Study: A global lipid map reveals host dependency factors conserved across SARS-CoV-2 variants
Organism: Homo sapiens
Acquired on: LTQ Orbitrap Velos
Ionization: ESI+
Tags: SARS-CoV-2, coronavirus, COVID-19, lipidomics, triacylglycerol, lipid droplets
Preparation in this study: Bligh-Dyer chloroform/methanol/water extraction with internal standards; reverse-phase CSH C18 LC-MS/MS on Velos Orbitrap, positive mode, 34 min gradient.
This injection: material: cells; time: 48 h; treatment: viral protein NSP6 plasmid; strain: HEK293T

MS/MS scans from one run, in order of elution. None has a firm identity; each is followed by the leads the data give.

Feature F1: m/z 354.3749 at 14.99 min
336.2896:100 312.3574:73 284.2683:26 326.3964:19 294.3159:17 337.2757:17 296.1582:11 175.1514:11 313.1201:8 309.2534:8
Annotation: Tentative composition C23H48NO+. This scan alone may not settle the call. Some main peaks are unassigned, so the spectrum may be mixed.

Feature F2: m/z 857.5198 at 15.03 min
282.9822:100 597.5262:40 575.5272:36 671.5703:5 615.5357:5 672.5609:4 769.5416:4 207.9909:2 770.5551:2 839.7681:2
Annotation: Tentative composition C43H79NaO13P+. This scan alone may not settle the call.

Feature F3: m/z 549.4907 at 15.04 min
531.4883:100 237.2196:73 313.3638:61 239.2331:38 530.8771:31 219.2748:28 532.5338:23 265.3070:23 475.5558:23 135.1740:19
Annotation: The ion is C35H65O4+. This scan alone may not settle the call. Some main peaks are unassigned, so the spectrum may be mixed.

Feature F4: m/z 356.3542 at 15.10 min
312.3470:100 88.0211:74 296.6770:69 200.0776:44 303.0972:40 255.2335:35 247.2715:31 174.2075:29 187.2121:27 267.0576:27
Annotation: The ion is C22H46NO2+. Some main peaks are unassigned, so the spectrum may be mixed.

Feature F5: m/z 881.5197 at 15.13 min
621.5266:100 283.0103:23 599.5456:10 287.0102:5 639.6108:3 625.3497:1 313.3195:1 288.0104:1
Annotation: Tentatively the lipid PI 36:4 (C45H79O13P, [M+Na]+). This ion alone may not settle the call. Estimated probability 0.69.
Fragment ions: m/z 283.0103 C11H7O9+

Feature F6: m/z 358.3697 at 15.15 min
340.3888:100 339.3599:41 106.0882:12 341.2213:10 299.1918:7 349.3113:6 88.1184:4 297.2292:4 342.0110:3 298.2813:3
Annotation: Tentative composition C22H48NO2+. Some main peaks are unassigned, so the spectrum may be mixed.

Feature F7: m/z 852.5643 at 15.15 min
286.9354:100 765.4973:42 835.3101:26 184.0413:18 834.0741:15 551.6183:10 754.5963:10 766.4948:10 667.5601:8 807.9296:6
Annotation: Tentative composition C43H83NO13P+. This ion alone may not settle the call. Some main peaks are unassigned, so the spectrum may be mixed.

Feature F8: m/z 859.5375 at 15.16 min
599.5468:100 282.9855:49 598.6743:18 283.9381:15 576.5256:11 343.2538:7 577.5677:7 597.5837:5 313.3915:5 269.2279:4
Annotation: Tentative composition C45H80O13P+. This scan alone may not settle the call.

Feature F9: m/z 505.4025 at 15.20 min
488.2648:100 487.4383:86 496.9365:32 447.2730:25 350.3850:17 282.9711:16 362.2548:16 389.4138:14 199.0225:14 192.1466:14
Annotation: Tentative composition C30H53N2O4+. This scan alone may not settle the call. Some main peaks are unassigned, so the spectrum may be mixed.

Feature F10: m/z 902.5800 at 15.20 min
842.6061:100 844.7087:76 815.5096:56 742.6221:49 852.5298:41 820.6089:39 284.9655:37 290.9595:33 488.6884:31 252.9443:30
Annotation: Tentative composition C47H85NO13P+.

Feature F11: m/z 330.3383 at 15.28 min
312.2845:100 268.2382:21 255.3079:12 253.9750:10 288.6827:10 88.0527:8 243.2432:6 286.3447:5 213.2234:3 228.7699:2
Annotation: Tentative composition C20H44NO2+. Some main peaks are unassigned, so the spectrum may be mixed.

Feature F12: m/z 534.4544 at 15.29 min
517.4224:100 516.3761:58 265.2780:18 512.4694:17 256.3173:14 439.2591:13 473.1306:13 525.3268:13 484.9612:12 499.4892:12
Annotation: Tentative composition C33H60NO4+. Some main peaks are unassigned, so the spectrum may be mixed.

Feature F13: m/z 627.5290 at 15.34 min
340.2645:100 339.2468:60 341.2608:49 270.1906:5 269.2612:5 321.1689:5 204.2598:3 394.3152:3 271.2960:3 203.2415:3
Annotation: Tentative composition C41H69O4+. What was isolated is the M+2 isotope of that ion.

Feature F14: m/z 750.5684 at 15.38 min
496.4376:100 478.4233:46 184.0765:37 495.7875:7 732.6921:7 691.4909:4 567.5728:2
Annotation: Likely the lipid PS O-34:0 (C40H80NO9P, [M+H]+). Estimated probability 0.74.
Fragment ions: m/z 496.4376 C30H58NO4+ | m/z 184.0765 C12H10NO+

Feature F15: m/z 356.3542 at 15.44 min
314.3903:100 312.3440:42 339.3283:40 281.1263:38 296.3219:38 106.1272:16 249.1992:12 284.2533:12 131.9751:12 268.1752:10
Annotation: The ion is C22H46NO2+. Some main peaks are unassigned, so the spectrum may be mixed.
